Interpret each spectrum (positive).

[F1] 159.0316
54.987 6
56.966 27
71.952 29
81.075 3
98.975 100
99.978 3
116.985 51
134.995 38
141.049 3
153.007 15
Likely inorganic or metal-containing ion. Estimated probability 0.80. It comes off at 9.7 min.

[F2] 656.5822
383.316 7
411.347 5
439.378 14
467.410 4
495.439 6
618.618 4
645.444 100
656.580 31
Composition C39H78NO6+; not identified further. Some main peaks are unassigned, so the spectrum may be mixed. It comes off at 8.8 min.

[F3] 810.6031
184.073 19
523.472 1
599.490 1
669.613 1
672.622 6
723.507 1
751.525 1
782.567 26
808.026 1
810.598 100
Fragment formulas: 782.567 C44H81NO8P+, 184.073 C5H15NO4P+. Likely formula C46H84NO8P ([M+H]+, ion C46H85NO8P+). Likely class: Glycerophospholipids. Estimated probability 0.88. It comes off at 8.9 min.

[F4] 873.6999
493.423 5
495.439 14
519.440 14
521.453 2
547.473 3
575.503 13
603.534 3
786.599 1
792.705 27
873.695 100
Tentative composition C55H94NaO6+. Estimated probability 0.53. It comes off at 9.9 min.

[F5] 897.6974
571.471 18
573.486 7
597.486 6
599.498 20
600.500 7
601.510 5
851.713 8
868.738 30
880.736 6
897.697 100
Tentative composition C57H94NaO6+. A better scan would help confirm this. It comes off at 9.9 min.

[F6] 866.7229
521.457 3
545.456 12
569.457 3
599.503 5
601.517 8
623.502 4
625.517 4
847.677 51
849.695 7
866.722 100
Fragment formulas: 849.695 C55H93O6+, 625.517 C41H69O4+, 623.502 C41H67O4+, 601.517 C39H69O4+, 599.503 C39H67O4+, 545.456 C35H61O4+. Tentative composition C55H96NO6+. It comes off at 9.8 min.

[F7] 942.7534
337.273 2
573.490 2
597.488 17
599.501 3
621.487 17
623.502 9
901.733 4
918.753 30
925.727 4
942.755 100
Fragment formulas: 925.727 C61H97O6+, 901.733 C59H97O6+, 623.502 C41H67O4+, 621.487 C41H65O4+, 599.501 C39H67O4+, 597.488 C39H65O4+. Composition C61H100NO6+; not identified further. Likely class: Glycerolipids. Estimated probability 0.97. It comes off at 9.9 min.

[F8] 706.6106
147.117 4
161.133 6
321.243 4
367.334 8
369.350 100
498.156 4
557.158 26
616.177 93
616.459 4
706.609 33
Composition C47H80NO3+; not identified further. A better scan would help confirm this. It comes off at 9.9 min.

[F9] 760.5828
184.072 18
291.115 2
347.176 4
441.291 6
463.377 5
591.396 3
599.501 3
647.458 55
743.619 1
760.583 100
Tentative composition C42H83NO8P+. It comes off at 9.1 min.

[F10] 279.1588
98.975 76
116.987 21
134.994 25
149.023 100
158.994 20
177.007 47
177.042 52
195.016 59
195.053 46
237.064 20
Likely formula C16H22O4 ([M+H]+, ion C16H23O4+). Some main peaks are unassigned, so the spectrum may be mixed. It comes off at 9.7 min.

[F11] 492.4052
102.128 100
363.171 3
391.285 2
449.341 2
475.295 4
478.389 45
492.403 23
Fragments: 478.389 C29H52NO4+, 102.128 C6H16N+. Tentative composition C30H54NO4+. May be an in-source fragment. Estimated probability 0.50. It comes off at 9.5 min.

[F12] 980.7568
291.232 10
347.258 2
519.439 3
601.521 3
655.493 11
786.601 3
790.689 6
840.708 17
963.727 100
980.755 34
Tentative composition C58H103NNaO9+. This ion alone may not settle the call. Estimated probability 0.53. It comes off at 9.7 min.

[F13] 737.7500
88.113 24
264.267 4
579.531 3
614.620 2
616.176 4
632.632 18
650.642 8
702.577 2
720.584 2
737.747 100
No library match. Formula candidates: C47H97N2O3+, score 0.26. Low-mass fragments fit 88.113 C5H14N+. It comes off at 9.0 min.

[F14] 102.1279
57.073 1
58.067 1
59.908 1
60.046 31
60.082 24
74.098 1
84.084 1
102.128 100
Tentative composition C6H16N+. It comes off at 9.5 min.

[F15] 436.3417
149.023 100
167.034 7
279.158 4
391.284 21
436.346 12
Likely formula C26H42O4 ([M+NH4]+, ion C26H46NO4+). Likely class: Benzene and substituted derivatives. A better scan would help confirm this. Estimated probability 0.87. It comes off at 9.7 min.

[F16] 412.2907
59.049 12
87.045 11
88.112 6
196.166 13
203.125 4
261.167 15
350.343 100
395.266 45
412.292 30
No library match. No formula scored well. Low-mass fragments fit 88.112 C5H14N+, 87.045 C4H7O2+, 59.049 C3H7O+. It comes off at 8.8 min.

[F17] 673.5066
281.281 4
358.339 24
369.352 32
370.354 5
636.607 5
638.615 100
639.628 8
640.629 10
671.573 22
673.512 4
Likely inorganic or metal-containing ion. Estimated probability 0.80. It comes off at 9.3 min.

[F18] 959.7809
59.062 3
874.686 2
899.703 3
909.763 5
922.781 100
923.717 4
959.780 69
Composition C61H103N2O6+; not identified further. This ion alone may not settle the call. It comes off at 10.0 min.

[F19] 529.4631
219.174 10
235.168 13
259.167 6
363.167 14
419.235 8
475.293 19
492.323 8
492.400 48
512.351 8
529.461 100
Tentative composition C35H61O3+. A better scan would help confirm this. It comes off at 9.1 min.

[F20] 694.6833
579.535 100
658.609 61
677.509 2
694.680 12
Likely inorganic or metal-containing ion. Estimated probability 0.80. It comes off at 8.8 min.

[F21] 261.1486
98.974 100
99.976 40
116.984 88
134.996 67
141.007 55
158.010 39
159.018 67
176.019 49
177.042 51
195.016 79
Tentative composition C16H21O3+. This ion alone may not settle the call. Some main peaks are unassigned, so the spectrum may be mixed. It comes off at 9.0 min.

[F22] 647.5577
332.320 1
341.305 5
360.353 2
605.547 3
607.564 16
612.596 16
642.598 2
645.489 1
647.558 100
Composition C39H76NaO5+; not identified further. Likely class: Glycerolipids. Estimated probability 0.97. It comes off at 8.9 min.

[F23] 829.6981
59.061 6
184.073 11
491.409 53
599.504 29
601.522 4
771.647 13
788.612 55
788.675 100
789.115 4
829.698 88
Tentative composition C51H93N2O6+. This ion alone may not settle the call. Estimated probability 0.72. It comes off at 9.5 min.

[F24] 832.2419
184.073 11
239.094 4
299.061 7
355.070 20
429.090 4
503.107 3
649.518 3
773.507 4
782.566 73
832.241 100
Likely siloxane background ion. A better scan would help confirm this. Estimated probability 0.93. It comes off at 9.1 min.

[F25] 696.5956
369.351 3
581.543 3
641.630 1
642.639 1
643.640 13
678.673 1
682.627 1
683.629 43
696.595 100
Likely inorganic or metal-containing ion. Estimated probability 0.80. It comes off at 9.3 min.

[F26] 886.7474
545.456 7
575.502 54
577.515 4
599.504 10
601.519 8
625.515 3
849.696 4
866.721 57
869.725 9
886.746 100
Composition C55H100NO7+; not identified further. Likely class: Glycerolipids. A better scan would help confirm this. Estimated probability 0.97. It comes off at 9.8 min.

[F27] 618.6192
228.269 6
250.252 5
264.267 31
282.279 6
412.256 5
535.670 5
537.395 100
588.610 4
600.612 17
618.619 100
Main product ions: 600.612 C41H78NO+, 282.279 C18H36NO+, 264.267 C18H34N+. Tentative composition C41H80NO2+. It comes off at 8.8 min.

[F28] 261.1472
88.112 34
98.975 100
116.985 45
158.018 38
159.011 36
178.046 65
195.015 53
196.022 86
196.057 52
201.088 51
Tentative composition C16H21O3+. This ion alone may not settle the call. Some main peaks are unassigned, so the spectrum may be mixed. It comes off at 9.7 min.

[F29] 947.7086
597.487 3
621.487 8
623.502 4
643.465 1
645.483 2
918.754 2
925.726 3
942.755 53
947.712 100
Tentative composition C61H96NaO6+. It comes off at 9.9 min.

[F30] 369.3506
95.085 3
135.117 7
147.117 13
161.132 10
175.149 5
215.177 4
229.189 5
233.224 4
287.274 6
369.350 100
Assigned ions: 287.274 C21H35+, 161.132 C12H17+, 147.117 C11H15+, 135.117 C10H15+, 95.085 C7H11+. Composition C27H45+; not identified further. It comes off at 9.8 min.

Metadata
Sample origin: Mus musculus
Study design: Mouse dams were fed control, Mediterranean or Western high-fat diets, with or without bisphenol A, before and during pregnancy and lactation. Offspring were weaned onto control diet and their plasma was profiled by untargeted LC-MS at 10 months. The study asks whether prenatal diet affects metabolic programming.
Material: plasma
Time: 10 months
Treatment: maternal Mediterranean diet plus BPA
Study: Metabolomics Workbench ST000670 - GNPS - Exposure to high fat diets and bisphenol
